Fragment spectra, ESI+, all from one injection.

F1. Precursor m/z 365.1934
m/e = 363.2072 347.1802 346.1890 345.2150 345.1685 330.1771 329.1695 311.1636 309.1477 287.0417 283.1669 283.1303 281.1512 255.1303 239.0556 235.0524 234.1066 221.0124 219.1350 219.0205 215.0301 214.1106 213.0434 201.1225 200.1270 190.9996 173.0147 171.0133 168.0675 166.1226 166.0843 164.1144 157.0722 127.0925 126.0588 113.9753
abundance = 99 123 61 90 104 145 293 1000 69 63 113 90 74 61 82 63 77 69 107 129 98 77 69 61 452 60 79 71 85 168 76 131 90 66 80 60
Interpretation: Ion formula probably C15H29N2O8+. This scan alone may not settle the call. Retention time: 50 s.

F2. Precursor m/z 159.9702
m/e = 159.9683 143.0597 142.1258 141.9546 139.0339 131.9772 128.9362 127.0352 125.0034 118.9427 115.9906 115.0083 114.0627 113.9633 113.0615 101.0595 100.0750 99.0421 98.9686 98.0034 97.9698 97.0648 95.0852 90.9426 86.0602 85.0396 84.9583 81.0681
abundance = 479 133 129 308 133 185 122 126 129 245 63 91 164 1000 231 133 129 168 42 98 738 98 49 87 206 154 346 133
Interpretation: Ion formula probably C4H2NO4S+. This scan alone may not settle the call. Some main peaks are unassigned, so the spectrum may be mixed. Retention time: 51 s.

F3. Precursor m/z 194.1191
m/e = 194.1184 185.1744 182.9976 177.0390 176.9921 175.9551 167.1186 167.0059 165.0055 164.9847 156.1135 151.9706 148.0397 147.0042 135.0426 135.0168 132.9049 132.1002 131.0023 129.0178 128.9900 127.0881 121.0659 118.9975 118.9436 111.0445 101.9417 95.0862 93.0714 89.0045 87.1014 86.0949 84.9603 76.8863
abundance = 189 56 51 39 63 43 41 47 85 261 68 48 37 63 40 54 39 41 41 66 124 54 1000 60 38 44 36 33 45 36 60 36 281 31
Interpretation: Ion formula probably C11H16NO2+. Retention time: 51 s.
Peaks: 194.1184 C11H16NO2+ (precursor); 121.0659 C8H9O+ (loss of C3H7NO); 111.0445 C6H7O2+ (loss of C5H9N); 93.0714 C7H9+

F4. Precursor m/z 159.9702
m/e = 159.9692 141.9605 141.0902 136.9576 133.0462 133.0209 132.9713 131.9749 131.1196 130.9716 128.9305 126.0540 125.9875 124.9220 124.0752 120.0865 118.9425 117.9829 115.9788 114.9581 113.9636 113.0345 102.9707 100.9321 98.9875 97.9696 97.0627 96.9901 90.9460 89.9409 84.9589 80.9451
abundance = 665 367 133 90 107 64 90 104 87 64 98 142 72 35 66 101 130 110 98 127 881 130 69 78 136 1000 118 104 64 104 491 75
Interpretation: Likely inorganic or metal-containing ion. Retention time: 51 s.

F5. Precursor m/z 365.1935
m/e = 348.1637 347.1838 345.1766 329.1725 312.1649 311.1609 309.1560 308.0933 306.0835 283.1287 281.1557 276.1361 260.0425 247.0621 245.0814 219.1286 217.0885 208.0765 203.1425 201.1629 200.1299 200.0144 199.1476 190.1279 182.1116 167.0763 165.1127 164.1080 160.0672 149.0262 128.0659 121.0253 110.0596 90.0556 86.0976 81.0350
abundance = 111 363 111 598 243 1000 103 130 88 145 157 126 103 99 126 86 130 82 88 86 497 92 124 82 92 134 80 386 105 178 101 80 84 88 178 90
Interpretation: Ion formula probably C15H29N2O8+. Retention time: 52 s.
Peaks: 347.1838 C15H27N2O7+ (loss of H2O); 329.1725 C15H25N2O6+ (loss of 2 H2O); 311.1609 C15H23N2O5+ (loss of 3 H2O); 309.1560 C13H25O8+ (loss of C2H4N2); 200.1299 C10H18NO3+; 164.1080 C10H14NO+; 121.0253 C2H5N2O4+; 90.0556 C3H8NO2+; 86.0976 C5H12N+; 81.0350 C5H5O+

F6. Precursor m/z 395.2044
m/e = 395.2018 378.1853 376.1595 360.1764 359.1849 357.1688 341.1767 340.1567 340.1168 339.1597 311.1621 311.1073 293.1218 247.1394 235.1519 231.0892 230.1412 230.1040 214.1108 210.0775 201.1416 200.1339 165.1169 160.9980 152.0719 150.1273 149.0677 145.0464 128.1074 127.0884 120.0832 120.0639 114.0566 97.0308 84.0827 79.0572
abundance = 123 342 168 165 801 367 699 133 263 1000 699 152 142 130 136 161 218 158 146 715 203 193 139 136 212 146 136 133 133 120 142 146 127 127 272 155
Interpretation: Precursor loses 2 H2O to 359.1849. Low-mass fragments fit 152.0719 C8H10NO2+. No confident formula. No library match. Retention time: 52 s.

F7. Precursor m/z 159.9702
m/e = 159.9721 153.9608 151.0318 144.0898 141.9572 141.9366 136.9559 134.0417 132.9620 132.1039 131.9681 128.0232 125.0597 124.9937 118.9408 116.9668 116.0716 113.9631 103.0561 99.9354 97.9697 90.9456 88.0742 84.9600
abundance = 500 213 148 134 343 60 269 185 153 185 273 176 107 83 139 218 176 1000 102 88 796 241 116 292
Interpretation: Likely inorganic or metal-containing ion. Retention time: 53 s.

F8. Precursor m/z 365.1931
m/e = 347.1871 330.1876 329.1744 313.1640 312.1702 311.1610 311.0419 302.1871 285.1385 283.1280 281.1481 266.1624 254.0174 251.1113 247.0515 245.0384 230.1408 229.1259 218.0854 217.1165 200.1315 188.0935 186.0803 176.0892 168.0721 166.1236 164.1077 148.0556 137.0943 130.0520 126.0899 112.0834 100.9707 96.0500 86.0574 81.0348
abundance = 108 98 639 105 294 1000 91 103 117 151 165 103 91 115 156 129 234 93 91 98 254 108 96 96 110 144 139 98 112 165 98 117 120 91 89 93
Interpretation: Ion formula probably C15H29N2O8+. This scan alone may not settle the call. Retention time: 53 s.
Peaks: 312.1702 C15H24N2O5+•; 311.1610 C15H23N2O5+ (loss of 3 H2O); 266.1624 C11H24NO6+ (loss of C4H5NO2); 230.1408 C11H20NO4+; 200.1315 C13H16N2+•; 188.0935 C8H14NO4+; 166.1236 C10H16NO+; 164.1077 C10H14NO+; 81.0348 C5H5O+

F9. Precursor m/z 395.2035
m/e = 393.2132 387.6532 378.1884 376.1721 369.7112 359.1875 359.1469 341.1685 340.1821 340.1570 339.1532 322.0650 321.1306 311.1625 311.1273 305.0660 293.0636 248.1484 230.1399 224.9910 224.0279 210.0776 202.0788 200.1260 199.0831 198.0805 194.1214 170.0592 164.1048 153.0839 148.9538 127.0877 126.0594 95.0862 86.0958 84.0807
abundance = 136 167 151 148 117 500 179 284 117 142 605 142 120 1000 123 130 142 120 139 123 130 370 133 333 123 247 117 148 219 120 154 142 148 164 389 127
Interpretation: Low-mass fragments fit 127.0877 C6H11N2O+, 95.0862 C7H11+, 84.0807 C5H10N+. No confident formula. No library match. Retention time: 53 s.

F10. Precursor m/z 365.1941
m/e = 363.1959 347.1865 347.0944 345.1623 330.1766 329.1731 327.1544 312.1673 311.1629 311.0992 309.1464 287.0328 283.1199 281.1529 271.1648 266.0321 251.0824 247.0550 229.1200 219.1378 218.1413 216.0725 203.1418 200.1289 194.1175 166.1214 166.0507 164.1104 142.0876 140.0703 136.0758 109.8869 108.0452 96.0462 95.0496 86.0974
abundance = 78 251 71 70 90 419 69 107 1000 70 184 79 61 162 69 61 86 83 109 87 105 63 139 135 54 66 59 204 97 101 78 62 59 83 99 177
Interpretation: Ion formula probably C15H29N2O8+. This scan alone may not settle the call. Retention time: 54 s.
Peaks: 329.1731 C15H25N2O6+ (loss of 2 H2O); 311.1629 C15H23N2O5+ (loss of 3 H2O); 283.1199 C14H19O6+ (loss of CH10N2O2); 229.1200 C10H17N2O4+; 216.0725 C5H14NO8+; 200.1289 C10H18NO3+; 166.0507 C8H8NO3+; 142.0876 C7H12NO2+; 136.0758 C8H10NO+; 108.0452 C6H6NO+; 95.0496 C6H7O+; 86.0974 C5H12N+

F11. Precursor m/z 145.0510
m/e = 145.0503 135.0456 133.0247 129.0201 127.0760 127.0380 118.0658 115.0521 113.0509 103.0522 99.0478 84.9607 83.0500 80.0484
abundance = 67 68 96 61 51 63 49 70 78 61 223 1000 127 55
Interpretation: Ion formula probably C6H9O4+. Some main peaks are unassigned, so the spectrum may be mixed. Retention time: 54 s.

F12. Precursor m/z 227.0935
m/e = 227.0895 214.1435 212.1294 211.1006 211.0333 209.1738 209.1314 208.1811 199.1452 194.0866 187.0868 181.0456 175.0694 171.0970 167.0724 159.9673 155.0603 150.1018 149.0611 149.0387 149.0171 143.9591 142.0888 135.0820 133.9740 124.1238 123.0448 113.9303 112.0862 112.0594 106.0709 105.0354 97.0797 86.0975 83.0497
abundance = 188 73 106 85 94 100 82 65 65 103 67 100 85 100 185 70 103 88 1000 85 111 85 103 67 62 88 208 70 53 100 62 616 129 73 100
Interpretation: Ion formula C11H15O5+; adduct and structure open. This scan alone may not settle the call. Retention time: 54 s.

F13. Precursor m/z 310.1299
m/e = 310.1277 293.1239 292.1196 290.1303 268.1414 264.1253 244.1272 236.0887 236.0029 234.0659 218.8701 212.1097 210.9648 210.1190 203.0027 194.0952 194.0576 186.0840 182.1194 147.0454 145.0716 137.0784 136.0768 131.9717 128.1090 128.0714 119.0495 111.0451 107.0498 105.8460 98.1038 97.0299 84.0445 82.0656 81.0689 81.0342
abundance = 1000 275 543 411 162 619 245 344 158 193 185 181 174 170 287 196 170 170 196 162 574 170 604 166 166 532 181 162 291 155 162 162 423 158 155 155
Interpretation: Precursor loses H2O to 292.1196, CH2O2 to 264.1253, C8H13NO5 to 107.0498. Low-mass fragments fit 136.0768 C8H10NO+, 128.0714 C6H10NO2+, 111.0451 C6H7O2+, 107.0498 C7H7O+, 84.0445 C4H6NO+, 82.0656 C5H8N+, 81.0342 C5H5O+. Commonly read as 136.0768 (tyrosine immonium), 84.0445 (glutamate or glutamine fragment), though other structures fit. No confident formula. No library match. Retention time: 55 s.

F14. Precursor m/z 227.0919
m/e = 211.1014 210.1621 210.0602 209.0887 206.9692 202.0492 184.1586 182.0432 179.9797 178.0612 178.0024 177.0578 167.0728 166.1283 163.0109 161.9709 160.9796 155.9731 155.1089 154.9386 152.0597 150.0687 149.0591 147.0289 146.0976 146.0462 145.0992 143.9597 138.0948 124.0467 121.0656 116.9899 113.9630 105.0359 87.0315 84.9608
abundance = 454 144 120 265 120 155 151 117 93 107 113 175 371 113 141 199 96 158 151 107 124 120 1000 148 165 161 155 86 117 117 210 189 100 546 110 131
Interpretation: Ion formula C11H15O5+; adduct and structure open. This scan alone may not settle the call. Some main peaks are unassigned, so the spectrum may be mixed. Retention time: 55 s.

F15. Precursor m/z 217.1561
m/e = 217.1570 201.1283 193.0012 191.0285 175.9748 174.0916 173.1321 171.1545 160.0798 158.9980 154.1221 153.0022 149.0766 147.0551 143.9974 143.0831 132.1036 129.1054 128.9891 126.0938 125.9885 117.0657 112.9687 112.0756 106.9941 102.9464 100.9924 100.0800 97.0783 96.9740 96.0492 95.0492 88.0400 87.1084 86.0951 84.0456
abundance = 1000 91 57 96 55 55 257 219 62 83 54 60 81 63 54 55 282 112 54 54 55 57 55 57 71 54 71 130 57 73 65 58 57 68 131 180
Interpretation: Ion formula probably C10H21N2O3+. Retention time: 56 s.

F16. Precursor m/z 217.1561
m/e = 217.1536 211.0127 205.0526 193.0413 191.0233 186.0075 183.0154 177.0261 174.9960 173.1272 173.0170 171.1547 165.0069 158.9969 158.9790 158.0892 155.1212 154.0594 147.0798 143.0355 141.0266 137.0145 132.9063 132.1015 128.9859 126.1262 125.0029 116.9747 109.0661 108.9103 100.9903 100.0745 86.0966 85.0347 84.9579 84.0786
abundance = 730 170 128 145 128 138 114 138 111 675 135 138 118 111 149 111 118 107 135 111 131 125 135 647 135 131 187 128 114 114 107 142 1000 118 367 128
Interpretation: Low-mass fragments fit 109.0661 C7H9O+, 86.0966 C5H12N+. Commonly read as 86.0966 (leucine or isoleucine immonium), though other structures fit. No confident formula. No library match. Retention time: 57 s.

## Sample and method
Organism or sample type: Homo sapiens
Instrument: maXis
Extract: 90% ethanol
Cesarean delivery: No
Material: stool
Treatment: antibiotic use: Never
Clinical group: rotavirus vaccine responder
Title: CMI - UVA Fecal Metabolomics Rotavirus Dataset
